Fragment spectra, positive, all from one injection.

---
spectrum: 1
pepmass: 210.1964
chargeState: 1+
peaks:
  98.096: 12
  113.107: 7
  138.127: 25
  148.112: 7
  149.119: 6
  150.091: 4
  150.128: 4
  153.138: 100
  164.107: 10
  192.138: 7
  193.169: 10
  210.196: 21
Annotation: Losses from the precursor: NH3 to 193.169. Ion C12H24N3+, likely [M+H]+ of C12H23N3; structure open. RT 16.3 min.

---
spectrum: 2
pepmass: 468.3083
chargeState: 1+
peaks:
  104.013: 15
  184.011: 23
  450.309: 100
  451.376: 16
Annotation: Composition C22H47NO7P+; not identified further. A better scan would help confirm this. Much of the strong signal is not assigned to this ion. RT 15.4 min.

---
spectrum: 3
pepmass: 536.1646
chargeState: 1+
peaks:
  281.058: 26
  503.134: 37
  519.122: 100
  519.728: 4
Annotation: Reads as siloxane background ion. A better scan would help confirm this. RT 16.5 min.

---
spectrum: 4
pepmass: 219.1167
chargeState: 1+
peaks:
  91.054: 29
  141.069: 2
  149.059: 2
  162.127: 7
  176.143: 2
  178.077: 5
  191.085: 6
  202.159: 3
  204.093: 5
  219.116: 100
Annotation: Losses from the precursor: C2H4 to 191.085. Ion formula probably C17H15+. RT 16.2 min.
Ranked candidates for C17H16O [M+H-H2O]+: OCC12CCC(c3ccccc31)c1ccccc12, p=0.16; 2-benzhydrylidenecyclobutan-1-ol, OC1CCC1=C(c1ccccc1)c1ccccc1, p=0.04; OCC1CC2c3ccccc3C1c1ccccc12, p=0.03; something else, p=0.77

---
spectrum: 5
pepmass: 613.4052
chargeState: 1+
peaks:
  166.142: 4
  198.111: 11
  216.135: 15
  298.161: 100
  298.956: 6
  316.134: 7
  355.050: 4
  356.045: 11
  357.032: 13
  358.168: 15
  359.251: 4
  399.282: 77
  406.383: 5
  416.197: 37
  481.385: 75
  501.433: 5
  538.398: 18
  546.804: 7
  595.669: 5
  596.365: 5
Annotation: Ion C32H57N2O9+, likely [M+H]+ of C32H56N2O9; structure open. A better scan would help confirm this. RT 16.0 min.

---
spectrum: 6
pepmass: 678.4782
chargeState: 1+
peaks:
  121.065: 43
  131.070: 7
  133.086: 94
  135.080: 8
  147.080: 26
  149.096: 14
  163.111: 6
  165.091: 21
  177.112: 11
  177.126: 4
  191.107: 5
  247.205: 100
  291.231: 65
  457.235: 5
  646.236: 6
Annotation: Tentatively CCCCCCCCCc1ccc(OCCOCCOCCOCCOCCOCCOCCOCCOCCOCCO)cc1 or a related isomer (C35H64O11, [M+NH4]+). Likely class: Phenol ethers. RT 16.4 min.
Ranked candidates for C35H64O11 [M+NH4]+: CCCCCCCCCc1ccc(OCCOCCOCCOCCOCCOCCOCCOCCOCCOCCO)cc1, p=0.30; CC(C)CC(C)CC(C)c1ccc(OCCOCCOCCOCCOCCOCCOCCOCCOCCOCCO)cc1, p=0.06; CCC(C)CCC(CC)c1ccc(OCCOCCOCCOCCOCCOCCOCCOCCOCCOCCO)cc1, p=0.06; CCCCCCC(C)(C)c1ccc(OCCOCCOCCOCCOCCOCCOCCOCCOCCOCCO)cc1, p=0.04; CC(C)CCCCCCc1ccc(OCCOCCOCCOCCOCCOCCOCCOCCOCCOCCO)cc1, p=0.03; something else, p=0.51

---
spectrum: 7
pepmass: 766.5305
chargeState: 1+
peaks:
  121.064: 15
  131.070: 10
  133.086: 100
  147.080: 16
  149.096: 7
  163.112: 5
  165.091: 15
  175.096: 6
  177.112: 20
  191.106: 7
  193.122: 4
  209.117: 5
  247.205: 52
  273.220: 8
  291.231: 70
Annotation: Tentatively CCCCCCCCCc1ccc(OCCOCCOCCOCCOCCOCCOCCOCCOCCOCCOCCOCCO)cc1 or a related isomer (C39H72O13, [M+NH4]+). Likely class: Phenol ethers. RT 16.1 min.
Ranked candidates for C39H72O13 [M+NH4]+: CCCCCCCCCc1ccc(OCCOCCOCCOCCOCCOCCOCCOCCOCCOCCOCCOCCO)cc1, p=0.28; CCC(C)CCC(CC)c1ccc(OCCOCCOCCOCCOCCOCCOCCOCCOCCOCCOCCOCCO)cc1, p=0.04; CCCCCCC(C)(C)c1ccc(OCCOCCOCCOCCOCCOCCOCCOCCOCCOCCOCCOCCO)cc1, p=0.03; something else, p=0.65

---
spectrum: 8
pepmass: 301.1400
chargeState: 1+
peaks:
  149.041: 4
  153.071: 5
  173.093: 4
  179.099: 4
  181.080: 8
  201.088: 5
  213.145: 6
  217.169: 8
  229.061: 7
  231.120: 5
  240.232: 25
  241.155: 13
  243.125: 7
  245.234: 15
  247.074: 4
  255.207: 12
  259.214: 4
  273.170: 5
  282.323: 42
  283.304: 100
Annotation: Composition C16H22NaO4+; not identified further. This ion alone may not settle the call. Much of the strong signal is not assigned to this ion. RT 15.8 min.

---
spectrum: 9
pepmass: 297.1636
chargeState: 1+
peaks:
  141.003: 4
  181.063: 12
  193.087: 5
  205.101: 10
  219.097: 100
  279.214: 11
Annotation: Composition C23H21+; not identified further. A better scan would help confirm this. Much of the strong signal is not assigned to this ion. RT 16.1 min.

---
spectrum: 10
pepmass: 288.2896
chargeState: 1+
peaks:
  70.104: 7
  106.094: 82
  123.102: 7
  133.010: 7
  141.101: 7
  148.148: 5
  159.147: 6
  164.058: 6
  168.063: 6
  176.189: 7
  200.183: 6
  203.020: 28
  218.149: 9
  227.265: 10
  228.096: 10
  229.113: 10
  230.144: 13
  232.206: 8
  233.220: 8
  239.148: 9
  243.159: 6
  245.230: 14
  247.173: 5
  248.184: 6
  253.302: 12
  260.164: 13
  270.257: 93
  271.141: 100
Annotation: Ion formula probably C17H38NO2+. Much of the strong signal is not assigned to this ion. RT 15.9 min.

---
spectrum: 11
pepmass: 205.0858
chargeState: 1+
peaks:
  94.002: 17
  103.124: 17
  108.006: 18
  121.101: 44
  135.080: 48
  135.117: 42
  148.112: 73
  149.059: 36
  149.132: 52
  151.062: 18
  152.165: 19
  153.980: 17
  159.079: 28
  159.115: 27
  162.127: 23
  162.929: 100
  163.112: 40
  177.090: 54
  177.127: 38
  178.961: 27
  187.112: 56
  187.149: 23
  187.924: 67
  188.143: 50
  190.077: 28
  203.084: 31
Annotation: Losses from the precursor: CO to 177.090, CH2O2 to 159.079. Ion formula probably C12H13O3+. A better scan would help confirm this. RT 15.9 min.

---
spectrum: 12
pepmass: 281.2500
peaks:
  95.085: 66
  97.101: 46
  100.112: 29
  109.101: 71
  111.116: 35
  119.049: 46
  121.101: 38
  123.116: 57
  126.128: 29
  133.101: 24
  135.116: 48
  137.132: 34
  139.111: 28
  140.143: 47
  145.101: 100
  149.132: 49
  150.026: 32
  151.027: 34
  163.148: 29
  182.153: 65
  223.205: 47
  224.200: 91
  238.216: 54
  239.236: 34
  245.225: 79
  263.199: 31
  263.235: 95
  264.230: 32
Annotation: Unassigned. RT 15.5 min.

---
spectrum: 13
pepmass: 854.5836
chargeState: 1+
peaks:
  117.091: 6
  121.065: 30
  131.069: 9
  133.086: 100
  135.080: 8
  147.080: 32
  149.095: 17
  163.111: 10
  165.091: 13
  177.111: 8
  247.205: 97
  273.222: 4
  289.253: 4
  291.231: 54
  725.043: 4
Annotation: Tentatively CCCCCCCCCc1ccc(OCCOCCOCCOCCOCCOCCOCCOCCOCCOCCOCCOCCOCCOCCO)cc1 or a related isomer (C43H80O15, [M+NH4]+). Likely class: Phenol ethers. RT 15.7 min.
Ranked candidates for C43H80O15 [M+NH4]+: CCCCCCCCCc1ccc(OCCOCCOCCOCCOCCOCCOCCOCCOCCOCCOCCOCCOCCOCCO)cc1, p=0.20; CCC(C)CCC(CC)c1ccc(OCCOCCOCCOCCOCCOCCOCCOCCOCCOCCOCCOCCOCCOCCO)cc1, p=0.04; CCCCCCC(C)(C)c1ccc(OCCOCCOCCOCCOCCOCCOCCOCCOCCOCCOCCOCCOCCOCCO)cc1, p=0.03; something else, p=0.73

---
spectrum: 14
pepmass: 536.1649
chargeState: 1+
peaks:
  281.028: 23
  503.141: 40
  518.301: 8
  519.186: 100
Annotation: Reads as siloxane background ion. A better scan would help confirm this. RT 15.5 min.

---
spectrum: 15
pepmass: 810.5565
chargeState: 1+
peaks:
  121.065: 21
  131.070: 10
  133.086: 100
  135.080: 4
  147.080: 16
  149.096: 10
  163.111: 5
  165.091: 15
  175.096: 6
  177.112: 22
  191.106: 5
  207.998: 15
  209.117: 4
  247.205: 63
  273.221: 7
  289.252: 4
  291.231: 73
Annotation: Tentatively CCCCCCCCCc1ccc(OCCOCCOCCOCCOCCOCCOCCOCCOCCOCCOCCOCCOCCO)cc1 or a related isomer (C41H76O14, [M+NH4]+). Likely class: Phenol ethers. RT 16.0 min.
Ranked candidates for C41H76O14 [M+NH4]+: CCCCCCCCCc1ccc(OCCOCCOCCOCCOCCOCCOCCOCCOCCOCCOCCOCCOCCO)cc1, p=0.38; CCC(C)CCC(CC)c1ccc(OCCOCCOCCOCCOCCOCCOCCOCCOCCOCCOCCOCCOCCO)cc1, p=0.06; CCCCCCC(C)(C)c1ccc(OCCOCCOCCOCCOCCOCCOCCOCCOCCOCCOCCOCCOCCO)cc1, p=0.05; CCCCCC(C)(CC)c1ccc(OCCOCCOCCOCCOCCOCCOCCOCCOCCOCCOCCOCCOCCO)cc1, p=0.04; something else, p=0.47

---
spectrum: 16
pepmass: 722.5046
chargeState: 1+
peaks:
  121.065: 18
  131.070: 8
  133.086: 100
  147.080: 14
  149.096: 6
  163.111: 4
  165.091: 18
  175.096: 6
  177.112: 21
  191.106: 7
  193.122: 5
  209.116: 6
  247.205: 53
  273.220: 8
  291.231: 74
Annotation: Tentatively CCCCCCCCCc1ccc(OCCOCCOCCOCCOCCOCCOCCOCCOCCOCCOCCO)cc1 or a related isomer (C37H68O12, [M+NH4]+). RT 16.3 min.
Ranked candidates for C37H68O12 [M+NH4]+: CCCCCCCCCc1ccc(OCCOCCOCCOCCOCCOCCOCCOCCOCCOCCOCCO)cc1, p=0.39; CCCCCCC(C)(C)c1ccc(OCCOCCOCCOCCOCCOCCOCCOCCOCCOCCOCCO)cc1, p=0.05; CCC(C)CCC(CC)c1ccc(OCCOCCOCCOCCOCCOCCOCCOCCOCCOCCOCCO)cc1, p=0.05; CCCCCC(C)(CC)c1ccc(OCCOCCOCCOCCOCCOCCOCCOCCOCCOCCOCCO)cc1, p=0.04; something else, p=0.47

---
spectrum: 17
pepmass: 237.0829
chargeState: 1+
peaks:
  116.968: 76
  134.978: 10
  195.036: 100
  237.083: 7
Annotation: Probably not a sample metabolite as such: calcium adduct ion, CaC8H21O3S+. RT 16.2 min.

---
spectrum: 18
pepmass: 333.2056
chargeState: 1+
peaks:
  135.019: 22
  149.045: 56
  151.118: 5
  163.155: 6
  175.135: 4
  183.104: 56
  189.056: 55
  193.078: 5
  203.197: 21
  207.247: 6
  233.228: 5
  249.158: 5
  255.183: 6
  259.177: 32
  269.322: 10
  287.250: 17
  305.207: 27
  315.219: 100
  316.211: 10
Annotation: Composition C20H29O4+; not identified further. A better scan would help confirm this. Much of the strong signal is not assigned to this ion. RT 15.4 min.

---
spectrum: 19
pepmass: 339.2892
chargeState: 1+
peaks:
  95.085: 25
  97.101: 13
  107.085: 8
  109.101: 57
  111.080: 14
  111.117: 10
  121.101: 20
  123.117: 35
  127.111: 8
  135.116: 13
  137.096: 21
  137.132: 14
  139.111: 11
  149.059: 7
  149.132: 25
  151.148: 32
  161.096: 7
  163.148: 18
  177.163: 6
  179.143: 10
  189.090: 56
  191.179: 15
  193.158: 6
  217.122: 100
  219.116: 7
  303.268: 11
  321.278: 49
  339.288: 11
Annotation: Losses from the precursor: H2O to 321.278, 2 H2O to 303.268. Composition C21H39O3+; not identified further. RT 16.3 min.

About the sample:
Organism: Homo sapiens
Instrument: LTQ Orbitrap Velos
Preparation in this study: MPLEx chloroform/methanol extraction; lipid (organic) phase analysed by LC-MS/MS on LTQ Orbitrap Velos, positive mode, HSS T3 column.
Extract: MPLEx chloroform/methanol, organic phase
Material: primary human airway epithelial cells
Treatment: mock infection
Time: 36 h
Method: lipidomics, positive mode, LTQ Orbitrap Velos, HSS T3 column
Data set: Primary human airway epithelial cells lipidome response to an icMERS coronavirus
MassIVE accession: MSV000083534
